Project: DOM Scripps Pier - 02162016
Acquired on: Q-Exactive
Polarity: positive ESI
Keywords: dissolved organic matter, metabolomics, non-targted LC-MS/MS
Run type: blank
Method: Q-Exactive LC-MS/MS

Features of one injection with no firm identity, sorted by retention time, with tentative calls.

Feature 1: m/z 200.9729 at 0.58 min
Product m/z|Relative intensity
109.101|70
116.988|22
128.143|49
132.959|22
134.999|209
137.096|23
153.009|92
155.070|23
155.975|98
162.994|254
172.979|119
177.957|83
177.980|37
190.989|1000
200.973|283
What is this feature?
Likely calcium adduct ion: CaC8H3NO3+. A better scan would help confirm this. Confidence 0.91.

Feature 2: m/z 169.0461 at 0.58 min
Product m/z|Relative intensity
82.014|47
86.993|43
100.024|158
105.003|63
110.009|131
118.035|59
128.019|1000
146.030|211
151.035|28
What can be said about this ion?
Likely magnesium adduct ion: MgC5H9N2O3+. Confidence 0.93.

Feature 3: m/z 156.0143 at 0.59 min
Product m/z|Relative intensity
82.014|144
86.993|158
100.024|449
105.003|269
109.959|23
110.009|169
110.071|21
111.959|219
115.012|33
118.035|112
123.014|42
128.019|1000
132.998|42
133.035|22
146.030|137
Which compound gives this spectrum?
Likely magnesium adduct ion: MgC4H6NO4+. Confidence 0.95.

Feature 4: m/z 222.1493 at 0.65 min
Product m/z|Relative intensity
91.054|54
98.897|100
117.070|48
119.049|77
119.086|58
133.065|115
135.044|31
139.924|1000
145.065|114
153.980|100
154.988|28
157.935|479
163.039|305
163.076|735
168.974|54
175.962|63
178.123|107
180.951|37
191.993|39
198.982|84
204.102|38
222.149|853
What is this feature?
Ion formula probably C13H20NO2+.

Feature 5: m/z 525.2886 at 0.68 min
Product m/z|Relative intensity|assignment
80.055|12|
87.044|29|C4H7O2+
89.060|201|C4H9O2+
101.876|5|
102.068|25|
111.073|7|
117.091|6|
124.080|6|
133.086|126|C6H13O3+
144.077|8|
152.059|6|
174.073|6|
177.113|45|C8H17O4+
188.103|9|
196.086|6|
221.139|8|
232.132|7|
475.416|6|
496.834|8|
502.252|21|
525.289|1000|precursor
Annotation?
Tentatively undecaethylene glycol, OCCOCCOCCOCCOCCOCCOCCOCCOCCOCCOCCO or a related isomer (C22H46O12, [M+Na]+). Confidence 0.59.
Ranked candidates for C22H46O12 [M+Na]+: undecaethylene glycol, OCCOCCOCCOCCOCCOCCOCCOCCOCCOCCOCCO (0.35) | other (0.65)

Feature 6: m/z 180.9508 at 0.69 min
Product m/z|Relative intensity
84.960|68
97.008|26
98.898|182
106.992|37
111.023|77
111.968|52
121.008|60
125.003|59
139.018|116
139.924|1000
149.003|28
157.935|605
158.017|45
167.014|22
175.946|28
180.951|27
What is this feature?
Reads as inorganic or metal-containing ion. Confidence 0.80.

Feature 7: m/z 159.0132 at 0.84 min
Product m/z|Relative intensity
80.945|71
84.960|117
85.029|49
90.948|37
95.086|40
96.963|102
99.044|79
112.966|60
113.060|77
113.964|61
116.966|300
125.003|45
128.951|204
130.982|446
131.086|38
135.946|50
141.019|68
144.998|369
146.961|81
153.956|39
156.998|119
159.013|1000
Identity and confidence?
Reads as inorganic or metal-containing ion. Confidence 0.80.

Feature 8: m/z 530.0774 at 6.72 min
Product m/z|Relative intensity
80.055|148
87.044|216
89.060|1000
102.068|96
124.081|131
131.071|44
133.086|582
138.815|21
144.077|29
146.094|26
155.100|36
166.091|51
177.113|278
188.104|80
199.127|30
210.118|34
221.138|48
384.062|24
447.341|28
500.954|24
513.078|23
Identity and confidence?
Fragments with one fitting formula: 89.060 C4H9O2+, 87.044 C4H7O2+.

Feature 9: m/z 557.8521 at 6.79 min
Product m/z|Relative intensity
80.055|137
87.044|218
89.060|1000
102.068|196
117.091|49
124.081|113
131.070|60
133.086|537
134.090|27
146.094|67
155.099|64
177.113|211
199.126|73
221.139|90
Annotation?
Fragments with one fitting formula: 89.060 C4H9O2+, 87.044 C4H7O2+.

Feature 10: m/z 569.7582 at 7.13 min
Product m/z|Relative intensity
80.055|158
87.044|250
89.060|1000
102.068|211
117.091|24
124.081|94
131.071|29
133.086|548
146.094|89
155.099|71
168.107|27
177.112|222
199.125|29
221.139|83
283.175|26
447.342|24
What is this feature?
Fragments with one fitting formula: 89.060 C4H9O2+, 87.044 C4H7O2+.

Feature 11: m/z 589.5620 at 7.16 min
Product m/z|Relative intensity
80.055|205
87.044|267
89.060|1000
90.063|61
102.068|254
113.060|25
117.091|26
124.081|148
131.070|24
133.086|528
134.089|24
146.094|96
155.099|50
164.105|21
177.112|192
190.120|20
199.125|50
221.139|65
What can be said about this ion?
Fragments with one fitting formula: 89.060 C4H9O2+, 87.044 C4H7O2+.

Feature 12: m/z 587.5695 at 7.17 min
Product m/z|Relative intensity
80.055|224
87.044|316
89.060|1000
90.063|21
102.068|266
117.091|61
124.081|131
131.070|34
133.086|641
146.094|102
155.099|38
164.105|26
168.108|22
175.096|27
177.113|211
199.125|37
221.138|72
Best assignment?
Fragments with one fitting formula: 89.060 C4H9O2+, 87.044 C4H7O2+.

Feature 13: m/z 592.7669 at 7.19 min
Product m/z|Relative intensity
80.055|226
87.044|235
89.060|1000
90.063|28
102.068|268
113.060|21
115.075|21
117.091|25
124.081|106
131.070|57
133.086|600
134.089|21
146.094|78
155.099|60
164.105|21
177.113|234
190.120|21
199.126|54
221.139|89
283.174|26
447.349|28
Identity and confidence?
Fragments with one fitting formula: 89.060 C4H9O2+, 87.044 C4H7O2+.

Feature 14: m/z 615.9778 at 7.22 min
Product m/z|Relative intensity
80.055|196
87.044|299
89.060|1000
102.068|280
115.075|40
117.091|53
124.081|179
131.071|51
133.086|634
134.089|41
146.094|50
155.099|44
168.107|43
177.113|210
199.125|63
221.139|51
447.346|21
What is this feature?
Fragments with one fitting formula: 89.060 C4H9O2+, 87.044 C4H7O2+.

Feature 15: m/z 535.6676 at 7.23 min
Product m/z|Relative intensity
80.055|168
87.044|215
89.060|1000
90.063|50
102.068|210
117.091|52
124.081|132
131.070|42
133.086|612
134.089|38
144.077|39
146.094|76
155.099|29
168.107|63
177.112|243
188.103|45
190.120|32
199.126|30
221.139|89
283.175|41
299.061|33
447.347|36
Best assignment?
Fragments with one fitting formula: 89.060 C4H9O2+, 87.044 C4H7O2+.

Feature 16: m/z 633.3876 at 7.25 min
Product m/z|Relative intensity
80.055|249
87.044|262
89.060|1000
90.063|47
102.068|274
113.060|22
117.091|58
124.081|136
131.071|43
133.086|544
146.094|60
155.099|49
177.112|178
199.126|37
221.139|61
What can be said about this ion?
Fragments with one fitting formula: 89.060 C4H9O2+, 87.044 C4H7O2+.

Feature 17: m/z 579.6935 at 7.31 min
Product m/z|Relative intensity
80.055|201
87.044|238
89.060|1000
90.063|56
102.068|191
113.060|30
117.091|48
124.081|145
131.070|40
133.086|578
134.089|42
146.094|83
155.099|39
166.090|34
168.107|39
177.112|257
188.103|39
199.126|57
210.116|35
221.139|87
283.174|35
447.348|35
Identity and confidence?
Fragments with one fitting formula: 89.060 C4H9O2+, 87.044 C4H7O2+.

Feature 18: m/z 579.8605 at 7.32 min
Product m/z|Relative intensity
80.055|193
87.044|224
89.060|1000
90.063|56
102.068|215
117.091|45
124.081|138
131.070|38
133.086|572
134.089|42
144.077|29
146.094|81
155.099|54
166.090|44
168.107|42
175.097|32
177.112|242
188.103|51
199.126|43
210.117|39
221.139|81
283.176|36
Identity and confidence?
Fragments with one fitting formula: 89.060 C4H9O2+, 87.044 C4H7O2+.

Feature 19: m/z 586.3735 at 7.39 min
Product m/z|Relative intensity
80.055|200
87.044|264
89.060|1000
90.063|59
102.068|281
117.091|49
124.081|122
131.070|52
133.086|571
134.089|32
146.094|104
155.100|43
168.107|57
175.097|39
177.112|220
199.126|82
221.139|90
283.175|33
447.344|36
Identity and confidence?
Fragments with one fitting formula: 89.060 C4H9O2+, 87.044 C4H7O2+.

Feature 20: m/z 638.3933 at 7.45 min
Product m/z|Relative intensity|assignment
80.055|198|
87.044|260|C4H7O2+
89.060|1000|C4H9O2+
90.063|45|
102.068|271|
113.060|30|
117.091|74|C6H13O2+
124.081|142|
131.071|48|C6H11O3+
133.086|616|C6H13O3+
134.089|42|
146.094|69|
155.099|41|
168.107|44|
175.097|31|
177.112|243|C8H17O4+
178.116|29|
188.103|27|
199.126|63|
221.139|65|C10H21O5+
283.173|37|
447.350|34|
Annotation?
Likely formula C27H56O15 ([M+NH4]+, ion C27H60NO15+). Confidence 0.71.
Ranked candidates for C27H56O15 [M+NH4]+: OCCOCCOCCOCCOCCOCCOCC(O)COCCOCCOCCOCCOCCOCCO (in silico) (0.11) | COC(O)COCCOCCOCCOCCOCCOCCOCCOCCOCCOCCOCCOCCO (0.04) | other (0.85)

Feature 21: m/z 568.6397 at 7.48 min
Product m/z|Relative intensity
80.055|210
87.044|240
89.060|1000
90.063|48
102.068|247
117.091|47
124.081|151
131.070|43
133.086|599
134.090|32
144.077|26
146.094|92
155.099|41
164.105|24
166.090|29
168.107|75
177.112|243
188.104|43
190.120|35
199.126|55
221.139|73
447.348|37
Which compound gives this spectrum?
Fragments with one fitting formula: 89.060 C4H9O2+, 87.044 C4H7O2+.

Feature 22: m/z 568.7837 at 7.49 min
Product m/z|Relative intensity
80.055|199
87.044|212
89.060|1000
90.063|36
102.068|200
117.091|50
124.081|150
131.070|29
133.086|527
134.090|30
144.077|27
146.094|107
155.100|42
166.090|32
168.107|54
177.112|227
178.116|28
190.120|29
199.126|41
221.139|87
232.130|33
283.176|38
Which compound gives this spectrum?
Fragments with one fitting formula: 89.060 C4H9O2+, 87.044 C4H7O2+.
